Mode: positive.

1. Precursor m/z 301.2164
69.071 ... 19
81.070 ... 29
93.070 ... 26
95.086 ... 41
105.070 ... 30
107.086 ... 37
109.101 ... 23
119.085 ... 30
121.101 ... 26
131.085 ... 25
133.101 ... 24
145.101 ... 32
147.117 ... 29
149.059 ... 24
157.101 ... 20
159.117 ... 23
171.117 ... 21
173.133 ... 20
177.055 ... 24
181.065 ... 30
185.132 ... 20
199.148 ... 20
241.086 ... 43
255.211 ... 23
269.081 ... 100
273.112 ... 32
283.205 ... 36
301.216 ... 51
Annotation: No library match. Formula: undetermined. Low-mass fragments fit 109.101 C8H13+, 107.086 C8H11+, 105.070 C8H9+, 95.086 C7H11+, 93.070 C7H9+, 81.070 C6H9+, 69.071 C5H9+. Elutes at 193 s.

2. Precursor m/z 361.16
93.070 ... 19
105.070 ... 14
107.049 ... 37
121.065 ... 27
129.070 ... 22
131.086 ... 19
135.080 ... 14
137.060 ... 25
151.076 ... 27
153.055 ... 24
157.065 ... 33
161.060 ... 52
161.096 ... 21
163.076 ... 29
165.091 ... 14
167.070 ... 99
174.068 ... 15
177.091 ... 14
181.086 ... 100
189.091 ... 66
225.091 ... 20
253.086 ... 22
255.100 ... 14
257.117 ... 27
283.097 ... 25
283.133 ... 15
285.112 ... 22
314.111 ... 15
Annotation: Reads as calcium adduct ion (CaC15H31NO4S+). Elutes at 191 s.

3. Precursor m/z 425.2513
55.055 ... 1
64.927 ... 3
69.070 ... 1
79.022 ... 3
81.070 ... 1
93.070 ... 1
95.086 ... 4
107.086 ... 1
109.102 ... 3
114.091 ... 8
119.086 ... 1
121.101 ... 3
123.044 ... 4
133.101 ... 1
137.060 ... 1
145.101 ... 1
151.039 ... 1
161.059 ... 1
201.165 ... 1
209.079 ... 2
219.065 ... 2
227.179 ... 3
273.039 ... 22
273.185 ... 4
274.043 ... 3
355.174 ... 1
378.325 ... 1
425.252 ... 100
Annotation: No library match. Formula: undetermined. Low-mass fragments fit 119.086 C9H11+, 109.102 C8H13+, 107.086 C8H11+, 95.086 C7H11+, 81.070 C6H9+. Elutes at 190 s.

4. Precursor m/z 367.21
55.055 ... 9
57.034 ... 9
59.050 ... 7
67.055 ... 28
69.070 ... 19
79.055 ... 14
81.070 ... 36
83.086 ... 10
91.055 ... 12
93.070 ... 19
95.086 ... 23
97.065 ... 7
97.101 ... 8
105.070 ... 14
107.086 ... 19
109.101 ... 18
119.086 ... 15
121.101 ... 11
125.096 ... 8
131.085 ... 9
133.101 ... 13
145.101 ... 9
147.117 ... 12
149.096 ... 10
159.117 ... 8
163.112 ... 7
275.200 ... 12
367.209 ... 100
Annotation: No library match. Formula: undetermined. Low-mass fragments fit 119.086 C9H11+, 109.101 C8H13+, 107.086 C8H11+, 105.070 C8H9+, 97.101 C7H13+, 95.086 C7H11+, 93.070 C7H9+, 91.055 C7H7+, 83.086 C6H11+, 81.070 C6H9+, 79.055 C6H7+, 69.070 C5H9+, 67.055 C5H7+, 59.050 C3H7O+, 57.034 C3H5O+, 55.055 C4H7+. Commonly read as 91.055 (benzyl or tropylium), though other structures fit. Elutes at 188 s.

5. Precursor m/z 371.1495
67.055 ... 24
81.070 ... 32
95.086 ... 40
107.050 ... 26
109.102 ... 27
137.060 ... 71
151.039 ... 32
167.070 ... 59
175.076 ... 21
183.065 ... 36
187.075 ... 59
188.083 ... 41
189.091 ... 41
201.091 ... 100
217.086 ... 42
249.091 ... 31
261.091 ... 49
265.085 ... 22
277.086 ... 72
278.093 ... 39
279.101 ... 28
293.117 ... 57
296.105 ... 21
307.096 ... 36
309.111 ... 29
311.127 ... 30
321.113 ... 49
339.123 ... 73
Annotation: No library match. Formula: undetermined. Low-mass fragments fit 109.102 C8H13+, 95.086 C7H11+, 81.070 C6H9+, 67.055 C5H7+. Elutes at 195 s.

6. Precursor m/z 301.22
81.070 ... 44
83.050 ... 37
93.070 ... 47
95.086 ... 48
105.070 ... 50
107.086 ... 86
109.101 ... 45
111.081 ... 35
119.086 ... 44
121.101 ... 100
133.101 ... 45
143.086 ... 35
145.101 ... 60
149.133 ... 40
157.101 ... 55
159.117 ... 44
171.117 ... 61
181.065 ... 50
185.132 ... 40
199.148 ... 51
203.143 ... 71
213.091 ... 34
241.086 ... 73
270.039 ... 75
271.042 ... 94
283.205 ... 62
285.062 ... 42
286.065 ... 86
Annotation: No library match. Formula: undetermined. Low-mass fragments fit 109.101 C8H13+, 95.086 C7H11+, 93.070 C7H9+, 81.070 C6H9+. Elutes at 188 s.

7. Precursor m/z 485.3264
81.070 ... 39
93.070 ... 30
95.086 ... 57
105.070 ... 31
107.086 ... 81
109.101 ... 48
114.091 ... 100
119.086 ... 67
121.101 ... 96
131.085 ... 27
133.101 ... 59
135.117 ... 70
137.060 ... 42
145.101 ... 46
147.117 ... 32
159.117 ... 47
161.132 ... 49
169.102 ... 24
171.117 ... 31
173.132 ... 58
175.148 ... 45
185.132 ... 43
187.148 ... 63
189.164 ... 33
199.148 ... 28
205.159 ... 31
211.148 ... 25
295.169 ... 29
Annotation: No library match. Formula: undetermined. Low-mass fragments fit 169.102 C13H13+, 119.086 C9H11+, 109.101 C8H13+, 107.086 C8H11+, 105.070 C8H9+, 95.086 C7H11+, 93.070 C7H9+, 81.070 C6H9+. Elutes at 196 s.

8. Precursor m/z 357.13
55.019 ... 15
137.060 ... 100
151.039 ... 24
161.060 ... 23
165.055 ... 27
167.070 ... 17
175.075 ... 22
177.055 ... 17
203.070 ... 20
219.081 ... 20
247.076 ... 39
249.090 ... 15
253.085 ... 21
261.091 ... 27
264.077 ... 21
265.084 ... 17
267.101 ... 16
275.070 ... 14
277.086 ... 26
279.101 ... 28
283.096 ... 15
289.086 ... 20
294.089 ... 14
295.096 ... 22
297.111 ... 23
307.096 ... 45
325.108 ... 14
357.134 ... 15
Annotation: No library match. Formula: undetermined. Low-mass fragments fit 55.019 C3H3O+. Elutes at 188 s.

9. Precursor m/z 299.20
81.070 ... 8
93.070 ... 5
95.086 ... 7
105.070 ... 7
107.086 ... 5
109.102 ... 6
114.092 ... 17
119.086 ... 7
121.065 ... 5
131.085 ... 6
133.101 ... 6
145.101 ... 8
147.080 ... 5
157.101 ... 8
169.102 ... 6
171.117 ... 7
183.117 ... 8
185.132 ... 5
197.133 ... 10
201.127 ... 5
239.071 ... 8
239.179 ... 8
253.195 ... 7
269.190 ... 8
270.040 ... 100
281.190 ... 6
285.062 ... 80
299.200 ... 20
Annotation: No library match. Formula: undetermined. Low-mass fragments fit 169.102 C13H13+, 157.101 C12H13+, 119.086 C9H11+, 109.102 C8H13+, 107.086 C8H11+, 105.070 C8H9+, 95.086 C7H11+, 93.070 C7H9+, 81.070 C6H9+. Elutes at 189 s.

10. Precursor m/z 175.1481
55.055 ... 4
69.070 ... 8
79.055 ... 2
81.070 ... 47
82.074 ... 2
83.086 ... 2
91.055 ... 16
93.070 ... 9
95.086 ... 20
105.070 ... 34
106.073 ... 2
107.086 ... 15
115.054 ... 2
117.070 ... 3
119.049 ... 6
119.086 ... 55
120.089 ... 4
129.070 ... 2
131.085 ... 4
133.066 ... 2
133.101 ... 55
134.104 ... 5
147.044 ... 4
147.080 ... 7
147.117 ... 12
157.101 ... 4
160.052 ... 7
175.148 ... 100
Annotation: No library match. Formula: undetermined. Low-mass fragments fit 119.086 C9H11+, 107.086 C8H11+, 105.070 C8H9+, 95.086 C7H11+, 93.070 C7H9+, 91.055 C7H7+, 81.070 C6H9+, 69.070 C5H9+, 55.055 C4H7+. Commonly read as 91.055 (benzyl or tropylium), though other structures fit. Elutes at 194 s.

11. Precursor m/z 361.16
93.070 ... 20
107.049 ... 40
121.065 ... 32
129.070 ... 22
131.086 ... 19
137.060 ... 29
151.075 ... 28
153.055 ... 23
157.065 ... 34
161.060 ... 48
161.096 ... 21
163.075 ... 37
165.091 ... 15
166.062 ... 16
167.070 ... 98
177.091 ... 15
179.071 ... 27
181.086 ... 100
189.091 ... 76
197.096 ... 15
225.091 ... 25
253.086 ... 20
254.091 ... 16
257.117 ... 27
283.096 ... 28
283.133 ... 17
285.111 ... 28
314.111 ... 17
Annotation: Reads as calcium adduct ion (CaC15H31NO4S+). Elutes at 188 s.

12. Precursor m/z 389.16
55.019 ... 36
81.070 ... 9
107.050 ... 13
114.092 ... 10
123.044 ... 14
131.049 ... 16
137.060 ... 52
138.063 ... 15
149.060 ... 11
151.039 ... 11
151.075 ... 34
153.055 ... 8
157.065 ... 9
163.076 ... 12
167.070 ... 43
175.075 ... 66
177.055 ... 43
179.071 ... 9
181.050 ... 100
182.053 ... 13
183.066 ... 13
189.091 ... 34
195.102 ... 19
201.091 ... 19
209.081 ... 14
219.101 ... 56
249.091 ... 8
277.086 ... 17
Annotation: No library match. Formula: undetermined. Low-mass fragments fit 81.070 C6H9+, 55.019 C3H3O+. Elutes at 191 s.

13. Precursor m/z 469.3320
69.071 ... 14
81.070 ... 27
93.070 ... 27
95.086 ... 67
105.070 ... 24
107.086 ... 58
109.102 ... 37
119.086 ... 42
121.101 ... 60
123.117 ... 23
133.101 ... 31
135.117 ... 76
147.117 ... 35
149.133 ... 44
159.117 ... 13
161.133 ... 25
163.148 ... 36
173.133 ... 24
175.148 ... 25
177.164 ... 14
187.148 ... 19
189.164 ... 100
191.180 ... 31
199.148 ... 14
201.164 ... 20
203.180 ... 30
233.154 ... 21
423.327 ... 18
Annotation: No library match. Formula: undetermined. Low-mass fragments fit 163.148 C12H19+, 161.133 C12H17+, 149.133 C11H17+, 119.086 C9H11+, 109.102 C8H13+, 107.086 C8H11+, 105.070 C8H9+, 95.086 C7H11+, 93.070 C7H9+, 81.070 C6H9+, 69.071 C5H9+. Elutes at 190 s.

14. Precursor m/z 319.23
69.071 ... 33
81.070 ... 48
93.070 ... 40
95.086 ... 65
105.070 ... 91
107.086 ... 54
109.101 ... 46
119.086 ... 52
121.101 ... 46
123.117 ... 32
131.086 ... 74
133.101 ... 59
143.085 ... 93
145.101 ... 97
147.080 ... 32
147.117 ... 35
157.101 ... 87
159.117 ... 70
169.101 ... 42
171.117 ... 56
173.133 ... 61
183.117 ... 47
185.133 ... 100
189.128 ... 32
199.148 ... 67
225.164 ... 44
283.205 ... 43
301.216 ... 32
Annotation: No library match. Formula: undetermined. Low-mass fragments fit 119.086 C9H11+, 109.101 C8H13+, 107.086 C8H11+, 105.070 C8H9+, 95.086 C7H11+, 93.070 C7H9+, 81.070 C6H9+, 69.071 C5H9+. Elutes at 196 s.

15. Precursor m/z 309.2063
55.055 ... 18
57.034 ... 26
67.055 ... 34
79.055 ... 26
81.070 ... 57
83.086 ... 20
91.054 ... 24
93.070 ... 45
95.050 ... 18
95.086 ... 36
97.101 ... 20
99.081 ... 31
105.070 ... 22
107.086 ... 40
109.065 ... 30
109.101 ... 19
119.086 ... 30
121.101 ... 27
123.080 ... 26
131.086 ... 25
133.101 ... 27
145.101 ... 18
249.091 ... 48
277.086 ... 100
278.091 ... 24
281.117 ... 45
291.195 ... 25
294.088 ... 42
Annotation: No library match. Formula: undetermined. Low-mass fragments fit 131.086 C10H11+, 119.086 C9H11+, 109.101 C8H13+, 107.086 C8H11+, 105.070 C8H9+, 97.101 C7H13+, 95.086 C7H11+, 93.070 C7H9+, 91.054 C7H7+, 83.086 C6H11+, 81.070 C6H9+, 79.055 C6H7+, 67.055 C5H7+, 57.034 C3H5O+, 55.055 C4H7+. Commonly read as 91.054 (benzyl or tropylium), though other structures fit. Elutes at 195 s.

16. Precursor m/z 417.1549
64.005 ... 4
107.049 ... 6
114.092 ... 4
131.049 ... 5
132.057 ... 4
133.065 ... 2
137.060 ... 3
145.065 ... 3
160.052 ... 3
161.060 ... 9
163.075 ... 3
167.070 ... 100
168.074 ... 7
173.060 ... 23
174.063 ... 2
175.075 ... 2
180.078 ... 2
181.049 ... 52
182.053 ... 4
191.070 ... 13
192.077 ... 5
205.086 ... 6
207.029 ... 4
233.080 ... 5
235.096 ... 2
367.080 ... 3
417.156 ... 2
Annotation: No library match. Formula: undetermined. Elutes at 190 s.

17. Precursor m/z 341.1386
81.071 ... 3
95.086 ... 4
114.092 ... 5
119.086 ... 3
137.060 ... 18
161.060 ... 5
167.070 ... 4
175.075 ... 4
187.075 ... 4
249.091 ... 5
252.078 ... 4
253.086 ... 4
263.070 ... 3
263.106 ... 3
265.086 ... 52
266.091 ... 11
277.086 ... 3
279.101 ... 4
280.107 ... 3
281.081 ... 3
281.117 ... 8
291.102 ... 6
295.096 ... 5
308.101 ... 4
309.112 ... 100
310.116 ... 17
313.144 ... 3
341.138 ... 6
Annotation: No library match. Formula: undetermined. Elutes at 192 s.

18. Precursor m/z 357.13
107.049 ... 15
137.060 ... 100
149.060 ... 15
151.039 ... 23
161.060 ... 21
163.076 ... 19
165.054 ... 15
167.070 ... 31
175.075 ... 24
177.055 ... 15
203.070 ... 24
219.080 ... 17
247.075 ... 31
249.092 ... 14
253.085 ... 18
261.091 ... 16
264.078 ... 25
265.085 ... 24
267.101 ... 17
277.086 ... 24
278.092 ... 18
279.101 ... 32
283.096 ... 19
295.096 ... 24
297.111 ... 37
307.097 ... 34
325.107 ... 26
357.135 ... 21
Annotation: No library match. Formula: undetermined. Elutes at 192 s.

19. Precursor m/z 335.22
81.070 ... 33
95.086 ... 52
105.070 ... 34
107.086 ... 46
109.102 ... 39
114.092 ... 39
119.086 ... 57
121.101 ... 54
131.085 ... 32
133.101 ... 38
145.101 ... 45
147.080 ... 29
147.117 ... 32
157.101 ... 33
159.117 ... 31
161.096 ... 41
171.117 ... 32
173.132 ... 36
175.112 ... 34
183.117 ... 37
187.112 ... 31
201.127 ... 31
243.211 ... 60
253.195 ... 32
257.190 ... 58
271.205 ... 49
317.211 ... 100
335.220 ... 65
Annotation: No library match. Formula: undetermined. Low-mass fragments fit 119.086 C9H11+, 109.102 C8H13+, 107.086 C8H11+, 105.070 C8H9+, 95.086 C7H11+, 81.070 C6H9+. Elutes at 193 s.

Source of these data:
Species: Euphorbiaceae
Mass spectrometer: Q-Exactive Plus
Preparation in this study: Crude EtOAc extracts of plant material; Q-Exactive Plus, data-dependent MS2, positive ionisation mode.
This injection: extract: ethyl acetate; material: plant crude extract; method: Q-Exactive Plus, ddMS2, positive mode; setting: New Caledonia
Project: New Caledonian Euphorbiaceae part1
Keywords: euphorbiaceae, new-caledonia
Accession: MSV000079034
